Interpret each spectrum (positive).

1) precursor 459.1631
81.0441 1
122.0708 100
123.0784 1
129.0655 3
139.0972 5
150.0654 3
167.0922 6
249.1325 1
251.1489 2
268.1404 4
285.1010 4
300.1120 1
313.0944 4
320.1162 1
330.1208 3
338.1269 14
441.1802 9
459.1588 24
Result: By mass alone: 167.0922 C7H11N4O+, 139.0972 C6H11N4+, 122.0708 C6H8N3+. Ranked ion formulas (unconfirmed): C17H27N6O7S+, score 0.11. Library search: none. Retention 1.0 min.

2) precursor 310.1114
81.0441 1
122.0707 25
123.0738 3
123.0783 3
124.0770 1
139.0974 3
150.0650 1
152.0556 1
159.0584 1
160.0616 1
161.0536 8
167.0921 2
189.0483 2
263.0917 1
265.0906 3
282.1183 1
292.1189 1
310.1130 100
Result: Best ion formula, uncertain: C12H16N5O5+. Retention 1.0 min.
Assigned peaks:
- 122.0707 = C6H8N3+
- 123.0783 = C6H9N3+•
- 139.0974 = C6H11N4+
- 160.0616 = C7H6N5+
- 167.0921 = C7H11N4O+
- 282.1183 = C11H16N5O4+
- 310.1130 = C12H16N5O5+ precursor

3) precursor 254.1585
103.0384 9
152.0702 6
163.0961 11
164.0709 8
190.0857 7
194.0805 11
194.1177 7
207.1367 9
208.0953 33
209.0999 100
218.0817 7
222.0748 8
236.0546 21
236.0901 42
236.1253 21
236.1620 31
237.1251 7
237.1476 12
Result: Precursor loses C3H9NO2 to 163.0961. By mass alone: 163.0961 C7H15O4+. No confident formula. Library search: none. Retention 1.6 min.

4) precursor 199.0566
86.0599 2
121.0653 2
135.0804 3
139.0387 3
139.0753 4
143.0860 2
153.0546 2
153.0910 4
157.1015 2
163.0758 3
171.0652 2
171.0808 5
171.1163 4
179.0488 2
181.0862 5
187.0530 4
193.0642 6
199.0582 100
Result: No confident formula. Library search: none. Retention 2.0 min.

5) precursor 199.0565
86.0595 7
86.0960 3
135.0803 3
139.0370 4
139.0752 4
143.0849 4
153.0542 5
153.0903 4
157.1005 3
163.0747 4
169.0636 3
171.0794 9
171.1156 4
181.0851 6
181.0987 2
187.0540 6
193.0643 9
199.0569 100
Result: Precursor loses C2H4O2 to 139.0370. No confident formula. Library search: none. Retention 2.5 min.

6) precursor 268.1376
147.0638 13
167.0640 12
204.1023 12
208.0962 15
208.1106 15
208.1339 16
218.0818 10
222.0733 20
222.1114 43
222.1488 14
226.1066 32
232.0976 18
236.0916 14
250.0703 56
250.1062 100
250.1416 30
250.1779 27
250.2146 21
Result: Best ion formula, uncertain: C10H22NO7+. This ion alone may not settle the call. Retention 3.1 min.

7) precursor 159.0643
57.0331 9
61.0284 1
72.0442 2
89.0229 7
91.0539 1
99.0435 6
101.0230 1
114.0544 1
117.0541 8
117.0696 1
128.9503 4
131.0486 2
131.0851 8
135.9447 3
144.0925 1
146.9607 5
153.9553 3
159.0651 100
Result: C7H11O4+; most likely C7H10O4 as [M+H]+. No structure assigned. Retention 3.5 min.
Assigned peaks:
- 57.0331 = C3H5O+
- 61.0284 = C2H5O2+
- 89.0229 = C3H5O3+
- 99.0435 = C5H7O2+
- 101.0230 = C4H5O3+
- 117.0541 = C5H9O3+
- 159.0651 = C7H11O4+ precursor
Chance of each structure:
- Glyceryl diacetate, CC(=O)OCC(CO)OC(C)=O as [M+H-H2O]+: 0.07
- 2-acetyloxyprop-1-enyl acetate, CC(=O)OC=C(C)OC(C)=O as [M+H]+: 0.05
- (3-acetyloxy-2-hydroxypropyl) acetate, CC(=O)OCC(O)COC(C)=O as [M+H-H2O]+: 0.04
- not listed: 0.84

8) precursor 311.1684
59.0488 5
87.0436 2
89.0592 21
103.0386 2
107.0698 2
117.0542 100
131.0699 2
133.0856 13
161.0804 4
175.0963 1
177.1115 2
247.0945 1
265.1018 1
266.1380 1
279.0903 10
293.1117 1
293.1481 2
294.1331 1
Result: [M+H]+ of C13H26O8; best candidate, uncertain: COC(=O)COCCOCCOCCOCCOCCO. Class: Carboxylic acids and derivatives. Retention 4.7 min.
Assigned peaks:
- 59.0488 = C3H7O+
- 89.0592 = C4H9O2+
- 117.0542 = C5H9O3+
- 133.0856 = C6H13O3+
Chance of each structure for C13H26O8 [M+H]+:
- COC(=O)COCCOCCOCCOCCOCCO: 0.63
- not listed: 0.37

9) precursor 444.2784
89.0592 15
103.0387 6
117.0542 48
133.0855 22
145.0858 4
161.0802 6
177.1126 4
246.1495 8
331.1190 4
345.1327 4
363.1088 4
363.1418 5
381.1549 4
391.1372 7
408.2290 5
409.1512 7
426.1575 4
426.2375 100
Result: The ion is C19H42NO10+. This scan alone may not settle the call. Retention 5.9 min.

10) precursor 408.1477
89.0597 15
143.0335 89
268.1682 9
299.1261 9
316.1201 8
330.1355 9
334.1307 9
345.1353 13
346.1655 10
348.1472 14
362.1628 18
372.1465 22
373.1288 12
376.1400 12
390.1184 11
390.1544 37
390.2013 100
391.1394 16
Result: By mass alone: 143.0335 C6H7O4+, 89.0597 C4H9O2+. No confident formula. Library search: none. Retention 6.1 min.

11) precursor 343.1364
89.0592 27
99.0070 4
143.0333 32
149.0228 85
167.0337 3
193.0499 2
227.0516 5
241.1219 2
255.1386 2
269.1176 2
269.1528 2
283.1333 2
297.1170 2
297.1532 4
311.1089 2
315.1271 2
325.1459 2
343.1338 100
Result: Ranked ion formulas (unconfirmed): C16H23O8+, score 0.69. If right, neutral C16H22O8, [M+H]+. If C16H23O8+: fragment formulas: 149.0228 C8H5O3+, 143.0333 C6H7O4+, 99.0070 C4H3O3+, 89.0592 C4H9O2+. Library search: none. Retention 6.5 min.

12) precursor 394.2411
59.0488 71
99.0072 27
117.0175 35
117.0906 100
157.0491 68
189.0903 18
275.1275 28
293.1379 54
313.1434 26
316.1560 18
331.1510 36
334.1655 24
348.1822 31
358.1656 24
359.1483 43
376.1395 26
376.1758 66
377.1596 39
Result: By mass alone: 157.0491 C7H9O4+, 117.0906 C6H13O2+, 117.0175 C4H5O4+, 99.0072 C4H3O3+, 59.0488 C3H7O+. No confident formula. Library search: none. Retention 8.0 min.

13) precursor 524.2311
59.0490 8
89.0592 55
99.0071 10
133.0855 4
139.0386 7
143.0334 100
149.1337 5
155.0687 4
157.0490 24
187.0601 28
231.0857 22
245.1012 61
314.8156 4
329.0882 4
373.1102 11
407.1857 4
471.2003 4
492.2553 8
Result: C22H38NO13+; most likely C22H34O13 as [M+NH4]+. No structure assigned. Class: Carboxylic acids and derivatives. This ion alone may not settle the call. Retention 8.4 min.
Assigned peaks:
- 59.0490 = C3H7O+
- 89.0592 = C4H9O2+
- 99.0071 = C4H3O3+
- 133.0855 = C6H13O3+
- 139.0386 = C7H7O3+
- 143.0334 = C6H7O4+
- 155.0687 = C8H11O3+
- 157.0490 = C7H9O4+
- 187.0601 = C8H11O5+
- 231.0857 = C10H15O6+
- 245.1012 = C11H17O6+

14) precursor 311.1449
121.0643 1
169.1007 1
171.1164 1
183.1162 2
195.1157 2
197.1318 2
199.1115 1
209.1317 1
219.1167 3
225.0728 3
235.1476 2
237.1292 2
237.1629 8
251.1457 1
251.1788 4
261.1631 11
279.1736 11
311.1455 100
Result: By mass alone: 171.1164 C13H15+, 169.1007 C13H13+, 121.0643 C8H9O+. Ranked ion formulas (unconfirmed): C20H23OS+, score 0.39. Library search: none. Retention 9.2 min.

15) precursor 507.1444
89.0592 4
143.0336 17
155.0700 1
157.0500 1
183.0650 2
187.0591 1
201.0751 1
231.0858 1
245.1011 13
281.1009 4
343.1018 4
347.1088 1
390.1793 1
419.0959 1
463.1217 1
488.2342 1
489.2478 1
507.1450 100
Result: C22H28NaO12+; most likely C22H28O12 as [M+Na]+. No structure assigned. This ion alone may not settle the call. Retention 9.2 min.
Assigned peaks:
- 89.0592 = C4H9O2+
- 143.0336 = C6H7O4+
- 155.0700 = C8H11O3+
- 183.0650 = C9H11O4+
- 187.0591 = C8H11O5+
- 201.0751 = C9H13O5+
- 231.0858 = C10H15O6+
- 245.1011 = C11H17O6+
- 281.1009 = C14H17O6+
- 343.1018 = C15H19O9+
- 347.1088 = C16H20NaO7+
- 419.0959 = C20H19O10+
- 507.1450 = C22H28NaO12+ precursor

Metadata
Source given for the study: environmental samples
Instrument: LTQ Orbitrap Elite
Extract: solid phase extraction, PPL 200 mg
Material: bulk seawater dissolved organic matter
Study: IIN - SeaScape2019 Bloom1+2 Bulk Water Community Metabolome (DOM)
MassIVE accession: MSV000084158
